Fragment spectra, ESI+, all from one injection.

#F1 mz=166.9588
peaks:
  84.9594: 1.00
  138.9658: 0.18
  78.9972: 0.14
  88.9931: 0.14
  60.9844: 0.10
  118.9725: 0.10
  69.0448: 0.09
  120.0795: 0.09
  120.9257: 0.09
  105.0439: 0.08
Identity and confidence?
Reads as inorganic or metal-containing ion. Confidence 0.80. Retention 1790 s.

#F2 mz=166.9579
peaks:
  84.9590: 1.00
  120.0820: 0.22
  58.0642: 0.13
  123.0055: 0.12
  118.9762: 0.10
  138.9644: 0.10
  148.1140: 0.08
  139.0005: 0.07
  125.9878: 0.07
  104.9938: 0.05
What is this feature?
Reads as inorganic or metal-containing ion. A better scan would help confirm this. Confidence 0.52. Retention 1791 s.

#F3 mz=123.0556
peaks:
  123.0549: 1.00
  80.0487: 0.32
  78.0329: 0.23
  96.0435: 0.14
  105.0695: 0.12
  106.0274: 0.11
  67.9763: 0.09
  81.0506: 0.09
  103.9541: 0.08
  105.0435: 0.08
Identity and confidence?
Losses from the precursor: HNCO to 80.0487. The ion is C6H7N2O+. A better scan would help confirm this. Retention 1791 s.

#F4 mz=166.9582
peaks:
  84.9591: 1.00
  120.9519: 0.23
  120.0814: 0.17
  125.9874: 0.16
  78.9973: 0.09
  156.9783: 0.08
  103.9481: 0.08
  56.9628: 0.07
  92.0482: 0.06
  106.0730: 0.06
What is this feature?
Reads as inorganic or metal-containing ion. Confidence 0.80. Retention 1792 s.

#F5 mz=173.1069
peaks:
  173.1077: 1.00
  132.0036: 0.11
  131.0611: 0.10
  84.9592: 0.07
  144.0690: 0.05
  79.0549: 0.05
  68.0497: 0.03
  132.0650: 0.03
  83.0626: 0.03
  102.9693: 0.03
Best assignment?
Losses from the precursor: C3H6 to 131.0611. Assigned ions: 131.0611 C8H7N2+, 79.0549 C6H7+, 68.0497 C4H6N+. Ion formula probably C11H13N2+. Retention 1794 s.

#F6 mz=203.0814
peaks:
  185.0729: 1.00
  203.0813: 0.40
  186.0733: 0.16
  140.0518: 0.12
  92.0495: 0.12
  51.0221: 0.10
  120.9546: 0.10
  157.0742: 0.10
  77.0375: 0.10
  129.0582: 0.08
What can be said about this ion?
Peaks explained: 92.0495 C6H6N+, 51.0221 C4H3+. The ion is C11H11N2O2+. Retention 1798 s.

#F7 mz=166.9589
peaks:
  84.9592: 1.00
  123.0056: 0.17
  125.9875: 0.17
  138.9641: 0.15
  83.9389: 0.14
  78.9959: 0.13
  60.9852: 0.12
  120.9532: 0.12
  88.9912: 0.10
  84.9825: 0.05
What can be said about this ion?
Reads as inorganic or metal-containing ion. Confidence 0.80. Retention 1798 s.

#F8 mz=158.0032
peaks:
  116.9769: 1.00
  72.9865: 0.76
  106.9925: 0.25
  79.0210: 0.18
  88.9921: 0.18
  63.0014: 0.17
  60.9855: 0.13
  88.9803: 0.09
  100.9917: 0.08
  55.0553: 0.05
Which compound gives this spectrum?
Reads as inorganic or metal-containing ion. Confidence 0.80. Retention 1800 s.

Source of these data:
Source: Pseudomonas aeruginosa
MS platform: timsTOF Pro
This injection: strain: isolate F2166; medium: LB medium; extract: methanol; method: reversed-phase C18 LC-MS, ESI positive, timsTOF Pro; time: grown to OD600 about 2; material: bacterial cell pellet
Dataset: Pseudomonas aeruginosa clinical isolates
Tags: Pseudomonas aeruginosa
